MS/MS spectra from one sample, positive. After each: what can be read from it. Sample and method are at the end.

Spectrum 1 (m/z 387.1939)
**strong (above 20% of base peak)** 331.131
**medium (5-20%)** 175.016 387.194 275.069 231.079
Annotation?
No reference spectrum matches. Formula candidates: C19H32O6P+ 0.56; C24H28NaO3+ 0.09. Top candidate: [M+H]+ of C19H31O6P. Under C19H32O6P+: fragment formulas: 331.131 C15H24O6P+, 275.069 C11H16O6P+, 231.079 C10H16O4P+, 175.016 C6H8O4P+. Mass differences fit C4H8 to 331.131. RT = 4.4 min

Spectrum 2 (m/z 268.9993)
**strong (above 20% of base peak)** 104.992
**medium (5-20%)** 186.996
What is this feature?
Likely salt cluster ion: C6H9O6Na4+. RT = 2.8 min

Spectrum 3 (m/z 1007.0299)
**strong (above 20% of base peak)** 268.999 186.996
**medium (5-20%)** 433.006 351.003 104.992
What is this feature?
Likely salt cluster ion: C24H36O24Na13+. RT = 2.5 min

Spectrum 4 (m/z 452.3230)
**strong (above 20% of base peak)** 163.134 [C8H19O3+] 155.071 [C8H11O3+] 145.123 [C8H17O2+] 317.197 217.108 [C10H17O5+] 255.160 157.086 [C8H13O3+]
**medium (5-20%)** 261.134 173.081 [C8H13O4+] 107.070 [C4H11O3+] 332.135 111.044 [C6H7O2+] 396.107 388.198
What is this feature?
[M+NH4]+ of C22H42O8, probably Bis[2-(2-butoxyethoxy)ethyl] hexandioate, CCCCOCCOCCOC(=O)CCCCC(=O)OCCOCCOCCCC. RT = 4.9 min.
Possible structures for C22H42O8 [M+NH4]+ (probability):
- Bis[2-(2-butoxyethoxy)ethyl] hexandioate, CCCCOCCOCCOC(=O)CCCCC(=O)OCCOCCOCCCC: 0.72
- bis[2-[2-(2-methylpropoxy)ethoxy]ethyl] hexanedioate, CC(C)COCCOCCOC(=O)CCCCC(=O)OCCOCCOCC(C)C: 0.07
- bis[2-(2-butoxyethoxy)ethyl] 3-methylpentanedioate, CCCCOCCOCCOC(=O)CC(C)CC(=O)OCCOCCOCCCC: 0.03
- something else: 0.18

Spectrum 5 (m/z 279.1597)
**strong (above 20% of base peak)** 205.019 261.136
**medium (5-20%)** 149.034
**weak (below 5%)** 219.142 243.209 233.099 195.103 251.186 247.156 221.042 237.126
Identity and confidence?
Composition C16H23O4+; not identified further. A better scan would help confirm this. Much of the strong signal is not assigned to this ion. RT = 3.6 min

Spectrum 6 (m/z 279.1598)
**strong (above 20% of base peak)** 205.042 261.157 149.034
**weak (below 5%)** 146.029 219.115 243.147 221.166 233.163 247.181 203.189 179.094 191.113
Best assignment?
Composition C16H23O4+; not identified further. A better scan would help confirm this. Much of the strong signal is not assigned to this ion. RT = 3.3 min

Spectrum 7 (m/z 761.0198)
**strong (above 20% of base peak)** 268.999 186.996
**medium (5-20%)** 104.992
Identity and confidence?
Likely salt cluster ion: C18H27O18Na10+. RT = 2.7 min

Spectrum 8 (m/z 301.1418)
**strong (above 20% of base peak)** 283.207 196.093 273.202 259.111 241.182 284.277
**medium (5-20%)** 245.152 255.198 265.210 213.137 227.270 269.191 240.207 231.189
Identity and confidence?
Composition C16H22NaO4+; not identified further. Another ion of the same compound would help confirm this. RT = 3.0 min

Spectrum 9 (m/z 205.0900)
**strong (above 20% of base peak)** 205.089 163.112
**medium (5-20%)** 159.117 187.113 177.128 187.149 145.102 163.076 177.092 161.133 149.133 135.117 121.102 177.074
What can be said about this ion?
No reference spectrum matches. No formula scored well. RT = 3.5 min

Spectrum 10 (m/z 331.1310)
**strong (above 20% of base peak)** 331.131 [C15H24O6P+ precursor] 175.016 [C6H8O4P+] 231.079 [C10H16O4P+] 275.069 [C11H16O6P+ loss of C4H8]
**medium (5-20%)** 227.048 [C10H12O4P+] 101.060 [C5H9O2+]
**weak (below 5%)** 181.026 186.059
Best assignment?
Tentative composition C15H24O6P+. RT = 4.3 min.
Possible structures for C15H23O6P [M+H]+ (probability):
- CCCCOP(=O)(OCC1(CO)COC1)Oc1ccccc1 (in silico): 0.15
- something else: 0.85

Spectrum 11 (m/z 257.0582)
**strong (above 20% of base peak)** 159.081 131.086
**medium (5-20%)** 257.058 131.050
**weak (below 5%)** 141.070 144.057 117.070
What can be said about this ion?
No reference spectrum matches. Formula candidates: C11H14O5P+ 0.58; C12H14ClO4+ 0.34; C13H14KO3+ 0.08. Top candidate: [M+H]+ of C11H13O5P. Under C11H14O5P+: fragments: 159.081 C11H11O+, 131.086 C10H11+, 131.050 C9H7O+. Mass differences fit H3PO4 to 159.081. RT = 3.0 min

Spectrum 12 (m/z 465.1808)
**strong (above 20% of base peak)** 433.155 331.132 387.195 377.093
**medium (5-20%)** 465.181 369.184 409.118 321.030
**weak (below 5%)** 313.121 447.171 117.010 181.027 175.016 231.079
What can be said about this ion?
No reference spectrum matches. Formula candidates: C22H35KO6P+ 0.30. Mass differences fit CH4O to 433.155, C4H8 to 409.118. RT = 4.4 min

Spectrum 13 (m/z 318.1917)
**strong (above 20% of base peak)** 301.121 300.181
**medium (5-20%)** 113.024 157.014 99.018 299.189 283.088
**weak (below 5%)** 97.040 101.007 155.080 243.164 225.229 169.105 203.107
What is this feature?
Composition C15H28NO6+; not identified further. A better scan would help confirm this. Much of the strong signal is not assigned to this ion. RT = 3.7 min

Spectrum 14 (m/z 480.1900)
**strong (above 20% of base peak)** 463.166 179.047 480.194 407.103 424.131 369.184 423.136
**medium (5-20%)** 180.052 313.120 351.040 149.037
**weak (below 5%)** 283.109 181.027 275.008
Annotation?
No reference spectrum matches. No formula scored well. RT = 4.3 min

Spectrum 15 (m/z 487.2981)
**strong (above 20% of base peak)** 375.173 [C21H28O4P+]
**medium (5-20%)** 319.110 [C17H20O4P+] 431.236 [C25H36O4P+ loss of C4H8]
Best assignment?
[M+H]+ of C29H43O4P; best candidate, uncertain: CC(C)(C)c1cc2c(c(C(C)(C)C)c1)OP(=O)(O)Oc1c(cc(C(C)(C)C)cc1C(C)(C)C)C2. Class: Organic phosphoric acids and derivatives. RT = 5.2 min.
Possible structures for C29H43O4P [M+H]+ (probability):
- CC(C)(C)c1cc2c(c(C(C)(C)C)c1)OP(=O)(O)Oc1c(cc(C(C)(C)C)cc1C(C)(C)C)C2: 0.54
- CC(C)(C)c1ccc2c(C(C)(C)C)c1Cc1c(C(C)(C)C)ccc(c1C(C)(C)C)OP(=O)(O)O2: 0.04
- COP1(=O)Oc2c(cc(C(C)(C)C)cc2C(C)(C)C)-c2cc(C(C)(C)C)cc(C(C)(C)C)c2O1: 0.04
- CC(C)(C)c1cc2c(c(C(C)(C)C)c1)Cc1c(cc(C(C)(C)C)cc1C(C)(C)C)OP(=O)(O)O2: 0.04
- something else: 0.34

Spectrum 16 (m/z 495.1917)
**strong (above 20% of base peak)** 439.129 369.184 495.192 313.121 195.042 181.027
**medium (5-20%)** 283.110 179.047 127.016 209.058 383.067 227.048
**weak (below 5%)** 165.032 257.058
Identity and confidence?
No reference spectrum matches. Formula candidates: C21H37O9P2+ 0.78. Top candidate: [M+H]+ of C21H36O9P2. Under C21H37O9P2+: fragment formulas: 439.129 C17H29O9P2+, 383.067 C13H21O9P2+, 369.184 C19H30O5P+, 313.121 C15H22O5P+, 283.110 C14H20O4P+, 227.048 C10H12O4P+, 209.058 C7H14O5P+, 195.042 C6H12O5P+, 181.027 C5H10O5P+, 179.047 C6H12O4P+, 127.016 C2H8O4P+. Mass differences fit C4H8 to 439.129. RT = 4.3 min

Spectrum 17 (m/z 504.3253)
**strong (above 20% of base peak)** 375.173 [C21H28O4P+] 431.236 [C25H36O4P+ loss of C4H11N]
**medium (5-20%)** 487.299 [C29H44O4P+ loss of NH3] 319.110 [C17H20O4P+]
What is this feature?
Tentative composition C29H47NO4P+. RT = 5.1 min.
Possible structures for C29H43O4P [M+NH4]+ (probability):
- CC(C)(C)c1cc2c(c(C(C)(C)C)c1)OP(=O)(O)Oc1c(cc(C(C)(C)C)cc1C(C)(C)C)C2: 0.47
- something else: 0.53

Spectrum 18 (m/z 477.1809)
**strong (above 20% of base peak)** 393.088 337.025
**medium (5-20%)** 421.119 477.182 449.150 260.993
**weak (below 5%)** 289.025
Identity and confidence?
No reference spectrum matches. Formula candidates: C21H35O8P2+ 0.39; C22H29N4O6S+ 0.10. Mass differences fit C2H4 to 449.150, C4H8 to 421.119. RT = 4.7 min

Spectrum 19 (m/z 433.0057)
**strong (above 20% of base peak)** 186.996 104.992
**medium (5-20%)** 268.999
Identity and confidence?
Likely salt cluster ion: C10H15O10Na6+. RT = 2.7 min

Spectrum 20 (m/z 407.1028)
**strong (above 20% of base peak)** 407.103 [C16H25O8P2+ precursor] 351.040 [C12H17O8P2+ loss of C4H8]
**medium (5-20%)** 177.032 [C6H10O4P+] 239.048 [C11H12O4P+] 165.032 [C5H10O4P+]
**weak (below 5%)** 141.070 [C11H9+] 227.048 275.009 283.110 195.043
Which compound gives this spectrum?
Tentative composition C16H25O8P2+. RT = 4.4 min.
Possible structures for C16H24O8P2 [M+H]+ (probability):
- COP1(=O)OCC2(CO1)COP(=O)(Oc1ccc(C(C)(C)C)cc1)OC2 (in silico): 0.14
- something else: 0.86

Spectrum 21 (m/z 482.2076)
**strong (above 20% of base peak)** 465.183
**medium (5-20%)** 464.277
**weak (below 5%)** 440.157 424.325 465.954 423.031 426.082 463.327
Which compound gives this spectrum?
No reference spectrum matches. Formula candidates: C29H28N3O4+ 0.71. RT = 4.2 min

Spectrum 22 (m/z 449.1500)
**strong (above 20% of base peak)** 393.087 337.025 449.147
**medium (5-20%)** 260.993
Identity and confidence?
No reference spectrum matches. Formula candidates: C20H25N4O6S+ 0.36; C24H27NaO5P+ 0.14. Mass differences fit C4H8 to 393.087. RT = 3.4 min

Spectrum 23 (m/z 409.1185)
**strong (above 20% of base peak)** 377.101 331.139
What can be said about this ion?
Reads as metal adduct ion. A better scan would help confirm this. RT = 4.2 min

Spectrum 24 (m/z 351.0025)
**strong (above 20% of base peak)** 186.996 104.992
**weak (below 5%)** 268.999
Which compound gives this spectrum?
Likely salt cluster ion: C8H12O8Na5+. RT = 2.6 min

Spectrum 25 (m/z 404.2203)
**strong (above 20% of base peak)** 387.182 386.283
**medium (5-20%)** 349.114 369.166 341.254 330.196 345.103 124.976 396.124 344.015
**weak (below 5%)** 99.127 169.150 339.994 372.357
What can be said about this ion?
Tentative composition C22H26N7O+. A better scan would help confirm this. RT = 4.7 min

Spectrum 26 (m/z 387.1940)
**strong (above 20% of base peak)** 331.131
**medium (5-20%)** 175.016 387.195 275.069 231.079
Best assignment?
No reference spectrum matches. Formula candidates: C19H32O6P+ 0.53; C24H28NaO3+ 0.08. Top candidate: [M+H]+ of C19H31O6P. Under C19H32O6P+: peaks explained: 331.131 C15H24O6P+, 275.069 C11H16O6P+, 231.079 C10H16O4P+, 175.016 C6H8O4P+. Mass differences fit C4H8 to 331.131. RT = 3.9 min

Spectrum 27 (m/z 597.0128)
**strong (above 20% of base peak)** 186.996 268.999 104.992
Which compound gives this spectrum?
Likely salt cluster ion: C14H21O14Na8+. RT = 2.5 min

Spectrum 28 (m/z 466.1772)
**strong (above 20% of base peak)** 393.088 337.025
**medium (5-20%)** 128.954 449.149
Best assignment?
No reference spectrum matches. Formula candidates: C28H24N3O4+ 0.85. Top candidate: [M+H]+ of C28H23N3O4. Under C28H24N3O4+: assigned ions: 449.149 C28H21N2O4+, 393.088 C24H13N2O4+. RT = 2.9 min

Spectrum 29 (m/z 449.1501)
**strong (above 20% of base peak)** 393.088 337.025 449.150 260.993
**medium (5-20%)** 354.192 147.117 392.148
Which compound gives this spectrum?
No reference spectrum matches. No formula scored well. Mass differences fit C4H8 to 393.088. By mass alone: 147.117 C11H15+. RT = 4.7 min

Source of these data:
Species: Homo sapiens
Acquired on: LTQ Velos ETD
Material: cerebrospinal fluid
Clinical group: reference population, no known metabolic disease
Method: LC-MS/MS lipidomics, positive mode
Title: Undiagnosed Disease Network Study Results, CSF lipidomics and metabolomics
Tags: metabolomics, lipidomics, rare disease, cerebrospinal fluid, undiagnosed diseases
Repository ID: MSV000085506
